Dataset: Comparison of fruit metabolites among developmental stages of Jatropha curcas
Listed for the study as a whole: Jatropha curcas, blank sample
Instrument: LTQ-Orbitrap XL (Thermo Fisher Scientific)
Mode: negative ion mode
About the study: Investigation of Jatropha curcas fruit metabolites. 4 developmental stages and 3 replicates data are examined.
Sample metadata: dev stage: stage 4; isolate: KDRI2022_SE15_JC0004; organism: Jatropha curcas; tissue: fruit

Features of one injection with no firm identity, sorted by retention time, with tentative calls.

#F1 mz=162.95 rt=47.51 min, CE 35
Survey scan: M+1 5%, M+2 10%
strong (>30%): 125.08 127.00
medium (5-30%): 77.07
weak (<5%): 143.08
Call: Reads as inorganic or metal-containing ion. This scan alone may not settle the call.

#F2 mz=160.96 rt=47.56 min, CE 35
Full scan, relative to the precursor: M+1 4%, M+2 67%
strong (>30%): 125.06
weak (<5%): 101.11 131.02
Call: Tentative composition C6H3Cl2O-. This scan alone may not settle the call.

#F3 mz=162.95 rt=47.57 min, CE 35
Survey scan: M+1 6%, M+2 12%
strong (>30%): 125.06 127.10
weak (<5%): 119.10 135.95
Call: Reads as inorganic or metal-containing ion. This scan alone may not settle the call.

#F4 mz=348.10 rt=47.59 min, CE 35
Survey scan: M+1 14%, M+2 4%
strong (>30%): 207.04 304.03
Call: [M-H]- of C16H19N3O4S; a weak lead is Ampicillin, CC1(C)SC2C(NC(=O)C(N)c3ccccc3)C(=O)N2C1C(=O)O or something close to it. This scan alone may not settle the call.
Structure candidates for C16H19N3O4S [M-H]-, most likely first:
  0.54 Ampicillin, CC1(C)SC2C(NC(=O)C(N)c3ccccc3)C(=O)N2C1C(=O)O
  0.04 Penicillin T, CC1(C)SC2C(NC(=O)Cc3ccc(N)cc3)C(=O)N2C1C(=O)O
  0.42 something else

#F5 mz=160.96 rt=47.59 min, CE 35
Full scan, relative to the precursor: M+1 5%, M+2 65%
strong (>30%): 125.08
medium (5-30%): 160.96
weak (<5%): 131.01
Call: The ion is C6H3Cl2O-. Possibly formed in the source.

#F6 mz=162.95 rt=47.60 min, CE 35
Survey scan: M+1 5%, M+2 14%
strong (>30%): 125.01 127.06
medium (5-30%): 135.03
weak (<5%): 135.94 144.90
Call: Reads as inorganic or metal-containing ion. This scan alone may not settle the call.

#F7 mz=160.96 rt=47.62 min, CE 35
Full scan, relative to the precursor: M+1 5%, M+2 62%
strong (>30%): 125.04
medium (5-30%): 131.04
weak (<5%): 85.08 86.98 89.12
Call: The ion is C6H3Cl2O-. Possibly formed in the source.

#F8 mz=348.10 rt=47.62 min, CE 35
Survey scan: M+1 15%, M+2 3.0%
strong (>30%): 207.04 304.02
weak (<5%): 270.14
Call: Tentative composition C16H18N3O4S-. This scan alone may not settle the call.

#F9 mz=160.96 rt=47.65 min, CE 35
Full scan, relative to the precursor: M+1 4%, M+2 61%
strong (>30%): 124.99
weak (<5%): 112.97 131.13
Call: Tentative composition C6H3Cl2O-. Possibly formed in the source.

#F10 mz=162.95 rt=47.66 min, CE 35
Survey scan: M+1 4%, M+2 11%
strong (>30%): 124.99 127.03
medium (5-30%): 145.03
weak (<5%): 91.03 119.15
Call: Reads as inorganic or metal-containing ion. This scan alone may not settle the call.

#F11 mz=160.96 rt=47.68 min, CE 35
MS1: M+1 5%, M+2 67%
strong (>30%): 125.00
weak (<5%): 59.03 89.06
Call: Tentative composition C6H3Cl2O-. Possibly formed in the source.

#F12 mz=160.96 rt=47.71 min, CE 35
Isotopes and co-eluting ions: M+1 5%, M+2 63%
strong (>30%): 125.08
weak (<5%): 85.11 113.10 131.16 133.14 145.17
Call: The ion is C6H3Cl2O-. Possibly formed in the source.

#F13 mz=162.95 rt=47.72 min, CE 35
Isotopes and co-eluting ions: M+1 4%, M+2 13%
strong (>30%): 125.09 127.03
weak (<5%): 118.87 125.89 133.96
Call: Reads as inorganic or metal-containing ion. This scan alone may not settle the call.

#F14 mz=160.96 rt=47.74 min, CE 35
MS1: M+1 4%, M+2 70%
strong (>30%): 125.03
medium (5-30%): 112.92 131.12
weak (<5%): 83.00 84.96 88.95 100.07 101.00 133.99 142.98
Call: Tentative composition C6H3Cl2O-. Possibly formed in the source.

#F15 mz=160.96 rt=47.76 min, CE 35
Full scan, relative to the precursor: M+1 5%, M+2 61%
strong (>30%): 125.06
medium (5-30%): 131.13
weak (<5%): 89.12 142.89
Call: The ion is C6H3Cl2O-. Possibly formed in the source.

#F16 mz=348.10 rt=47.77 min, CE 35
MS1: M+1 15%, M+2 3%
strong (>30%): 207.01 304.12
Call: [M-H]- of C16H19N3O4S; a weak lead is Ampicillin, CC1(C)SC2C(NC(=O)C(N)c3ccccc3)C(=O)N2C1C(=O)O or something close to it. This scan alone may not settle the call.
Structure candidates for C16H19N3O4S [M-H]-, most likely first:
  0.56 Ampicillin, CC1(C)SC2C(NC(=O)C(N)c3ccccc3)C(=O)N2C1C(=O)O
  0.03 CC1(C)SC2CN(NC(=O)Cc3ccccc3)C(=O)N2C1C(=O)O
  0.03 CC1(C(=O)O)CSC2C(NC(=O)C(N)c3ccccc3)C(=O)N2C1
  0.38 something else

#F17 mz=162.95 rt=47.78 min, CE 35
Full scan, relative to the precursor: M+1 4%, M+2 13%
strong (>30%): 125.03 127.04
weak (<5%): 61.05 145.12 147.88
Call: Reads as inorganic or metal-containing ion. This scan alone may not settle the call.

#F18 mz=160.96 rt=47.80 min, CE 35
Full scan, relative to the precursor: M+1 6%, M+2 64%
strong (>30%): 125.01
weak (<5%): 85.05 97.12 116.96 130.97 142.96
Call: The ion is C6H3Cl2O-. Possibly formed in the source.

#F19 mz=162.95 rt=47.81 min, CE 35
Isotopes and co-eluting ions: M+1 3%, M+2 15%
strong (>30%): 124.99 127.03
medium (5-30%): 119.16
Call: Reads as inorganic or metal-containing ion. This scan alone may not settle the call.

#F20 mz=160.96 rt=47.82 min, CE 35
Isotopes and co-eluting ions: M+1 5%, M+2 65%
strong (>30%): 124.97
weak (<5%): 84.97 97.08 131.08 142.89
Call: The ion is C6H3Cl2O-. Possibly formed in the source.

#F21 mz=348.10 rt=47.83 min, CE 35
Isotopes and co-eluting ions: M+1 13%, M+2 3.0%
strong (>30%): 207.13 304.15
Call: Tentative composition C16H18N3O4S-. This scan alone may not settle the call.

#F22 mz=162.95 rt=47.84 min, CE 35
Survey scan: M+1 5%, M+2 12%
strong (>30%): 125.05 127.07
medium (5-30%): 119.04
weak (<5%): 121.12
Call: Reads as inorganic or metal-containing ion. This scan alone may not settle the call.
